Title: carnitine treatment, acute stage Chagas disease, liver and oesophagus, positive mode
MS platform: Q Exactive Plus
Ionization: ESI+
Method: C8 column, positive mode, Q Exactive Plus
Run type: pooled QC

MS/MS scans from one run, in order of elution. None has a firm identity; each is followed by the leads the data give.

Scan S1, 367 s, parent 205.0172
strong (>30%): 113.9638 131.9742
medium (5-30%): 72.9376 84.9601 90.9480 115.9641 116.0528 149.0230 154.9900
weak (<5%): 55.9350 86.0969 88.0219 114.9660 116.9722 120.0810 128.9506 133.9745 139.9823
Reads as inorganic or metal-containing ion.

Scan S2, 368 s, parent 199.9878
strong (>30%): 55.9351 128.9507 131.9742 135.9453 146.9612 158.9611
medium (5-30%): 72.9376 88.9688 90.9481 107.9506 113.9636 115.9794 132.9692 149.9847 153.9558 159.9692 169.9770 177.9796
Reads as inorganic or metal-containing ion.

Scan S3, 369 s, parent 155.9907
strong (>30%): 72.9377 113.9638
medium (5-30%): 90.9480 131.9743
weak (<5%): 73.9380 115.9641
Reads as inorganic or metal-containing ion.

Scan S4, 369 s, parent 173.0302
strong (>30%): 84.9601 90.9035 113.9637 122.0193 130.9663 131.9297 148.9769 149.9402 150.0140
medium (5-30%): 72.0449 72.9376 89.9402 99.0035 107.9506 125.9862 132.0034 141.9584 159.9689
Reads as inorganic or metal-containing ion.

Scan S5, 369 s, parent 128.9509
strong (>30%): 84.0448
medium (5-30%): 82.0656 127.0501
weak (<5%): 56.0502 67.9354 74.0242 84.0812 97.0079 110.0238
Unknown.

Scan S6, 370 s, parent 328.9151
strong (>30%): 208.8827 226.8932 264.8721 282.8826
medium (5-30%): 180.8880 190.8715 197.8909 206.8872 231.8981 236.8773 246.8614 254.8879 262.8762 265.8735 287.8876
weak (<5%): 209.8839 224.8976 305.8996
Reads as inorganic or metal-containing ion.

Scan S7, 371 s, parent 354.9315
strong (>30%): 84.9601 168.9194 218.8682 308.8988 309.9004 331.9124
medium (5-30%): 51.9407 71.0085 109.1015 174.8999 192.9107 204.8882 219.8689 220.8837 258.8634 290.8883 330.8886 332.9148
Reads as inorganic or metal-containing ion.

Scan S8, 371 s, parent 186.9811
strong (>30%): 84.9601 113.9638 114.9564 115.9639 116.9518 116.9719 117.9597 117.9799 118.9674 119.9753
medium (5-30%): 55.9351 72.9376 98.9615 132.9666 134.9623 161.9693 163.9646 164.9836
Reads as inorganic or metal-containing ion.

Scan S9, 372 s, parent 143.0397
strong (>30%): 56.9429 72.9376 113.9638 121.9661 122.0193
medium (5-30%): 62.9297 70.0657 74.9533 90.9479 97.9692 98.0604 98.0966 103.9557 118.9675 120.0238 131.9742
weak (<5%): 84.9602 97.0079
Reads as inorganic or metal-containing ion.

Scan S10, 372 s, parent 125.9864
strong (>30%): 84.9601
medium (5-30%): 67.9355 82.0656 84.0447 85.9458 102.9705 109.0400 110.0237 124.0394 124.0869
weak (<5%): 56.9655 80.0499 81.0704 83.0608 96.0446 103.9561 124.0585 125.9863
No confident match or formula.

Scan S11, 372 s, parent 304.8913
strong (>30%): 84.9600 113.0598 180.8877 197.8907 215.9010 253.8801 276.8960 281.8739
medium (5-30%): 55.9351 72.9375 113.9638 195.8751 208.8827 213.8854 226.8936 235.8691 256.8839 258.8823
Reads as inorganic or metal-containing ion.

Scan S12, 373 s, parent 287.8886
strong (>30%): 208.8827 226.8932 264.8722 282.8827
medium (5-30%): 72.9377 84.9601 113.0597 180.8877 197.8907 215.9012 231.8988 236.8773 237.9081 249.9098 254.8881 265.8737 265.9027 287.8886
Reads as inorganic or metal-containing ion.

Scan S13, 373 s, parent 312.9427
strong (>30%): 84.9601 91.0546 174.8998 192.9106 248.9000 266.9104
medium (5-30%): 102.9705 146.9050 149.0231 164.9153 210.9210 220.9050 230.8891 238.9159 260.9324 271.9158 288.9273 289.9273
Reads as inorganic or metal-containing ion.

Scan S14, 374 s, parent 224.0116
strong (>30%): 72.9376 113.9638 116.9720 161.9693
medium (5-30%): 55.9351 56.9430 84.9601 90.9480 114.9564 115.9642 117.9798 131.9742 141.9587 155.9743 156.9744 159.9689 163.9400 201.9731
Reads as inorganic or metal-containing ion.

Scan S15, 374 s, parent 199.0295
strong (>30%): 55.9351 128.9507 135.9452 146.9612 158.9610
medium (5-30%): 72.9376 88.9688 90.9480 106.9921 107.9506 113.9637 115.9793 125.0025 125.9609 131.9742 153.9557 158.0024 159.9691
Reads as inorganic or metal-containing ion.

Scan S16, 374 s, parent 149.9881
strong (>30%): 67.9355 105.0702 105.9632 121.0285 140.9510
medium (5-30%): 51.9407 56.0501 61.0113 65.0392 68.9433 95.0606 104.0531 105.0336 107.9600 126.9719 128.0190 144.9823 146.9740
Unassigned.

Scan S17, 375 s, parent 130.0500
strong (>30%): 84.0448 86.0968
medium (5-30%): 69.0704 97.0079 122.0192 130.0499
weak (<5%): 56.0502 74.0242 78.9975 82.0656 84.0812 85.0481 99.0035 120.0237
The ion is C5H8NO3+. Some main peaks are unassigned, so the spectrum may be mixed.

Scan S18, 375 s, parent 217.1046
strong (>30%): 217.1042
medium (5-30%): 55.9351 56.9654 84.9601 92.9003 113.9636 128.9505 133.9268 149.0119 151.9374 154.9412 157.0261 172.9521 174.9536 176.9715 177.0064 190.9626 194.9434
No confident match or formula.

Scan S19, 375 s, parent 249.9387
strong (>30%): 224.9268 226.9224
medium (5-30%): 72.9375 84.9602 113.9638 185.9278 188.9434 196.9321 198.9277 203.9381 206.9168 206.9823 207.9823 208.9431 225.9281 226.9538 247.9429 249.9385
Reads as inorganic or metal-containing ion.

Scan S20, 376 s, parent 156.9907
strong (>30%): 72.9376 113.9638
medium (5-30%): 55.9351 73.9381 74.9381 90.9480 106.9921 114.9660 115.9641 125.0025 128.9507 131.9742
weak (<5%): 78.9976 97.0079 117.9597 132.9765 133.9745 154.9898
Reads as inorganic or metal-containing ion.

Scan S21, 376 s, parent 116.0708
strong (>30%): 70.0657 [C4H8N+ (loss of CH2O2)] 72.0813 [C4H10N+ (loss of CO2)]
medium (5-30%): 55.0549 [C4H7+ (loss of CH3NO2)] 114.0914 116.0707 [C5H10NO2+ precursor]
weak (<5%): 58.0658 59.0736 68.0501 69.0704 71.0690 72.9376 73.9380 74.0242 74.9381 79.0547 96.0812 113.9639 114.0551
[M+H]+ of C5H9NO2; best candidate, uncertain: Proline, O=C(O)C1CCCN1. Class: Carboxylic acids and derivatives.
Possible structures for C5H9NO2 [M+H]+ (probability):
- Proline, O=C(O)C1CCCN1 (0.67)
- 2-imino-3-methylbutanoic acid, CC(C)C(=N)C(=O)O (0.04)
- 2-(prop-1-enylamino)acetic acid, CC=CNCC(=O)O (0.03)
- something else (0.26)

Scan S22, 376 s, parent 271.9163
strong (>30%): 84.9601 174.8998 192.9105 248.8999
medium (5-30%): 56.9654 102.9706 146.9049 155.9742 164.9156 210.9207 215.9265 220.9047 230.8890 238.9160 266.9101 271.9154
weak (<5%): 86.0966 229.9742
Reads as inorganic or metal-containing ion.

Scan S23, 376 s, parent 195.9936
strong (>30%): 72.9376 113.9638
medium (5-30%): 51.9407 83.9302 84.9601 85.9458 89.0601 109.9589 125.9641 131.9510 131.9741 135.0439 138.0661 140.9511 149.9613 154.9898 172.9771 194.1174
Reads as inorganic or metal-containing ion.

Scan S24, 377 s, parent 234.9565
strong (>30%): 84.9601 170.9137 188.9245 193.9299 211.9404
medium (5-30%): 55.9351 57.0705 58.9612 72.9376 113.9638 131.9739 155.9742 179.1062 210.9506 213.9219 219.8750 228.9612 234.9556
Reads as inorganic or metal-containing ion.

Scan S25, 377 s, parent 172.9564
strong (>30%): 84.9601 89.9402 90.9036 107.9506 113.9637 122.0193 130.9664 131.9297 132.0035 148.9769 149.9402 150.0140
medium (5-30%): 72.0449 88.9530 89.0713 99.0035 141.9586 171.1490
Reads as inorganic or metal-containing ion.
